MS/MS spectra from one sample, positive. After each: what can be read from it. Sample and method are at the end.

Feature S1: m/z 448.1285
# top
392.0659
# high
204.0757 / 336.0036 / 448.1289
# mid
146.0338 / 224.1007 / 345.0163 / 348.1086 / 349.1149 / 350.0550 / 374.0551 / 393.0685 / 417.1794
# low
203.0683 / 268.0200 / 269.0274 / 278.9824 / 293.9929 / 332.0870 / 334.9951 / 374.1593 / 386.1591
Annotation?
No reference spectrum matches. No formula scored well. Neutral losses: C4H8 to 392.0659. RT 256 s.

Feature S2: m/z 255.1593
# top
97.0648 [C6H9O+ (loss of C8H14O3)] / 183.1015 [C10H15O3+ (loss of C4H8O)]
# high
123.0804 [C8H11O+ (loss of C6H12O3)]
# mid
163.0725 / 237.1018
# low
57.0701 / 59.0494 / 69.0699 / 81.0699 / 93.0698 / 95.0855 [C7H11+ (loss of C7H12O4)] / 98.0681 / 99.0440 [C5H7O2+ (loss of C9H16O2)] / 111.0804 / 124.0837 / 135.1169 / 139.0752 / 170.0409 / 184.1048 / 195.1375 / 227.1275 / 237.1481
Identity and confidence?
Ion C14H23O4+, likely [M+H]+ of C14H22O4; structure open. RT 256 s.

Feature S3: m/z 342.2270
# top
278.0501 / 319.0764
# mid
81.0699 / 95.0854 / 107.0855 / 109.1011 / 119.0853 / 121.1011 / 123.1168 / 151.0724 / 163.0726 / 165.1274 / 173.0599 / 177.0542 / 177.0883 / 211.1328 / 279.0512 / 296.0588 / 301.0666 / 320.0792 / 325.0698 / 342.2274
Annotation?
Ion formula C18H32NO5+; adduct and structure open. This scan alone may not settle the call. Much of the strong signal is not assigned to this ion. RT 257 s.

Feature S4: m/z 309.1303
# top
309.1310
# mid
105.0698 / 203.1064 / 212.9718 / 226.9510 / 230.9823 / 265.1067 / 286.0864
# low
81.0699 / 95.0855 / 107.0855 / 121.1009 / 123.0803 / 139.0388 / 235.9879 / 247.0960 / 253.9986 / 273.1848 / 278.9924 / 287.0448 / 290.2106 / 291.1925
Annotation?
Tentative composition C14H22NaO6+. This scan alone may not settle the call. RT 258 s.

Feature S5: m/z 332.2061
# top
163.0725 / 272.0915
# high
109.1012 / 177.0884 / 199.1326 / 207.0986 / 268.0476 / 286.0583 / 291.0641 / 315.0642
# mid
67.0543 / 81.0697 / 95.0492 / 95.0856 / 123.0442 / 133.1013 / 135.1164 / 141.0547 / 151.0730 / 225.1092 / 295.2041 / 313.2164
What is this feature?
Tentative composition C16H30NO6+. This scan alone may not settle the call. Much of the strong signal is not assigned to this ion. RT 258 s.

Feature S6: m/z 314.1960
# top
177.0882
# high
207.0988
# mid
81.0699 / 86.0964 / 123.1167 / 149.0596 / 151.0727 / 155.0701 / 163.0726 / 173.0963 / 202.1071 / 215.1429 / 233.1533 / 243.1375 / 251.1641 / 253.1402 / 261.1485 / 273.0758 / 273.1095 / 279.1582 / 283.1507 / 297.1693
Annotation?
Ion C16H28NO5+, likely [M+NH4]+ of C16H24O5; structure open. Much of the strong signal is not assigned to this ion. RT 258 s.

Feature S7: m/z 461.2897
# top
85.0648 [C5H9O+] / 407.2572 [C27H35O3+ (loss of 3 H2O)] / 425.2681 [C27H37O4+ (loss of 2 H2O)] / 443.2784 [C27H39O5+ (loss of H2O)] / 461.2910 [C27H41O6+ precursor]
# high
113.0596 [C6H9O2+] / 265.1588 / 283.1690 [C19H23O2+ (loss of C8H18O4)] / 295.2051 [C21H27O+ (loss of C6H14O5)]
# mid
67.0544 [C5H7+] / 95.0493 [C6H7O+] / 123.0802 [C8H11O+] / 161.0960 [C11H13O+] / 163.0725 / 301.1787 [C19H25O3+ (loss of C8H16O3)] / 311.1990 / 313.2164 [C21H29O2+ (loss of C6H12O4)] / 349.2175 / 385.2359 / 389.2471 [C27H33O2+ (loss of H8O4)] / 408.2604 / 444.2840
Best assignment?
Ion C27H41O6+, likely [M+H]+ of C27H40O6; structure open. RT 259 s.

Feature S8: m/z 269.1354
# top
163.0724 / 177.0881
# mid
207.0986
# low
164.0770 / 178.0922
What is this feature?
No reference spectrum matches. Candidate ion formulas, none certain: C12H22NaO5+, score 0.11. RT 261 s.

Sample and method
MS platform: Q Exactive
Preparation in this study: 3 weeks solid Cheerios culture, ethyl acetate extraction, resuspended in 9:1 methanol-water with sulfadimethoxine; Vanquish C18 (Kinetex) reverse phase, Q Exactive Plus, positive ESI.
Sample metadata: method: C18 reverse phase, positive ESI, Q Exactive; time: 3 weeks; extract: ethyl acetate; run type: medium control; material: fungal culture extract
Dataset: Chemical and Genetic Fungal Diversity
Accession: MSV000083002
